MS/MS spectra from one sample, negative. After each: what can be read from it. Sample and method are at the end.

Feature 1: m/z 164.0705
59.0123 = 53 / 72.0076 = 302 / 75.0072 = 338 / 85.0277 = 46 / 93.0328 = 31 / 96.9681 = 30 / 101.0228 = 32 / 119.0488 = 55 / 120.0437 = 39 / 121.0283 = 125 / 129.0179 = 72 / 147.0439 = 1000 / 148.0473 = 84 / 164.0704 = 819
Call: [M-H]- of C9H11NO2; probably Phenylalanine, NC(Cc1ccccc1)C(=O)O or a near isomer. Observed at 34 s. Energy setting: 30.
Peaks:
- m/z 164.0704 C9H10NO2- (precursor)
- m/z 147.0439 C9H7O2- (loss of NH3)
- m/z 121.0283 C7H5O2- (loss of C2H5N)
- m/z 119.0488 C8H7O- (loss of CH3NO)
- m/z 85.0277 C4H5O2- (loss of C5H5N)
- m/z 72.0076 C2H2NO2- (loss of C7H8)
- m/z 59.0123 C2H3O2- (loss of C7H7N)
Ranked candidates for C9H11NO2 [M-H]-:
- Phenylalanine, NC(Cc1ccccc1)C(=O)O 48%
- not listed 52%

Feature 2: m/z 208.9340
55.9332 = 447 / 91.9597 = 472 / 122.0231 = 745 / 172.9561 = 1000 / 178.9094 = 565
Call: Likely inorganic or metal-containing ion. Observed at 38 s. Energy setting: 30.

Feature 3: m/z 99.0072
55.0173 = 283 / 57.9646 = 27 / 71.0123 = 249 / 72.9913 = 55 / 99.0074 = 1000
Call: Likely formula C4H4O3 ([M-H]-, ion C4H3O3-). Observed at 48 s. Energy setting: 30.
Peaks:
- m/z 99.0074 C4H3O3- (precursor)
- m/z 72.9913 C2HO3- (loss of C2H2)
- m/z 71.0123 C3H3O2- (loss of CO)
- m/z 55.0173 C3H3O- (loss of CO2)
Ranked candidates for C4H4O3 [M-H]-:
- Succinic anhydride, O=C1CCC(=O)O1 10%
- 4,4-dihydroxycyclobut-2-en-1-one, O=C1C=CC1(O)O 3%
- not listed 87%

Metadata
Sample origin: Mus musculus
Mass spectrometer: Thermo Q Exactive Orbitrap
Sample: method: negative mode; treatment: unilateral ischemia-reperfusion (UIR); material: kidney; time: day 21 after surgery; strain: C57BL/6; surgery: UIR
Data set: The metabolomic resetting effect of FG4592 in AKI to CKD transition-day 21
